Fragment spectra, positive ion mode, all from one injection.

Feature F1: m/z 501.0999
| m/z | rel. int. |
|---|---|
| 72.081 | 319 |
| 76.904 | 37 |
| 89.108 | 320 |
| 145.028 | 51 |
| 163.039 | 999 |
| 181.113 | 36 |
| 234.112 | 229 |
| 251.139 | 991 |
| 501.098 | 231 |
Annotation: Composition C19H26KO13+; not identified further. Another ion of the same compound would help confirm this. Retention time: 0.6 min.

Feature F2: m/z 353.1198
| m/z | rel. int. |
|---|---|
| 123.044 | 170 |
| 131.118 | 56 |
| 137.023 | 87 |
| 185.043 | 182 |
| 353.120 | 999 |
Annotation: Best ion formula, uncertain: C15H22NaO8+. Another ion of the same compound would help confirm this. (p = 0.63). Retention time: 0.7 min.
Peak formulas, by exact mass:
  353.120 C15H22NaO8+ precursor
  185.043 C6H10NaO5+
  137.023 C7H5O3+
  123.044 C7H7O2+

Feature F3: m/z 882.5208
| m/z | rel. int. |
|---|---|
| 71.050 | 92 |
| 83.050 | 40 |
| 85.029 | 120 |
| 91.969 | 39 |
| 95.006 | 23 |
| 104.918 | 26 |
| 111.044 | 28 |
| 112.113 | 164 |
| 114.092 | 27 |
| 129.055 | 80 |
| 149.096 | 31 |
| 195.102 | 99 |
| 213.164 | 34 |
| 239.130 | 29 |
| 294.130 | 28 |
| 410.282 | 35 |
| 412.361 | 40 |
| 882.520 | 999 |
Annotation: Best ion formula, uncertain: C46H76NO15+. (p = 0.77). Retention time: 2.4 min.
Peak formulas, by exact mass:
  882.520 C46H76NO15+ precursor
  410.282 C27H38O3+•
  239.130 C16H17NO+•
  213.164 C16H21+
  195.102 C11H15O3+
  149.096 C10H13O+
  129.055 C6H9O3+
  114.092 C6H12NO+
  112.113 C7H14N+
  111.044 C6H7O2+
  85.029 C4H5O2+
  83.050 C5H7O+
  71.050 C4H7O+
Ranked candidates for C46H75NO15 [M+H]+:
  CC1CCC2(CC3CC4C5CC=C6CC(OC7OC(CO)C(O)C(OC8OC(CO)C(O)C(O)C8O)C7OC7OC(C)C(O)C(O)C7O)CCC6(C)C5CCC4(C)C3C2C)NC1, p=0.13
  not listed, p=0.87

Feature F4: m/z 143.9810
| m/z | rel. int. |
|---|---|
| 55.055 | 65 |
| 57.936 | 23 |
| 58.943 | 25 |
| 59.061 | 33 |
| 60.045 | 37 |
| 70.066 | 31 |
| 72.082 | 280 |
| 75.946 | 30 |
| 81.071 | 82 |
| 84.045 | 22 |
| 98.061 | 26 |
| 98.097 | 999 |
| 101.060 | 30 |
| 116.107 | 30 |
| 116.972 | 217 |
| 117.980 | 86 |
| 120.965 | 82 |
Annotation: Formula: undetermined. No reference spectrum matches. Retention time: 6.8 min.

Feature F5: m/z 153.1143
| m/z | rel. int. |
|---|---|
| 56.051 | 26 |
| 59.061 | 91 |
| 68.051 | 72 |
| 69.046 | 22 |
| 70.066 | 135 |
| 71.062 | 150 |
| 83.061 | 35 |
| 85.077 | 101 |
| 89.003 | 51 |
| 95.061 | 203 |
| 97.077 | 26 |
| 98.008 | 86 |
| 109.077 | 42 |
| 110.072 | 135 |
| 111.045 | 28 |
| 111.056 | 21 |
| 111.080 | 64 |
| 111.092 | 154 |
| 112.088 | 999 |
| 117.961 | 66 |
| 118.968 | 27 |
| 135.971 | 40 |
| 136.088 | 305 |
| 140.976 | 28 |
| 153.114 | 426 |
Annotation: Mass differences fit NH3 to 136.088. Small ions: 111.092 C6H11N2+. Formula: undetermined. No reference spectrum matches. Retention time: 7.6 min.

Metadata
Species: Solanum tuberosum
Acquired on: Orbitrap
Study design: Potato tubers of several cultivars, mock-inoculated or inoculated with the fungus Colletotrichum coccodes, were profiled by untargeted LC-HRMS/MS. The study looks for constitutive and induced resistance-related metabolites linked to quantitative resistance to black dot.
Material: tuber skin (periderm)
Extract: methanol with 1% acetic acid
Keywords: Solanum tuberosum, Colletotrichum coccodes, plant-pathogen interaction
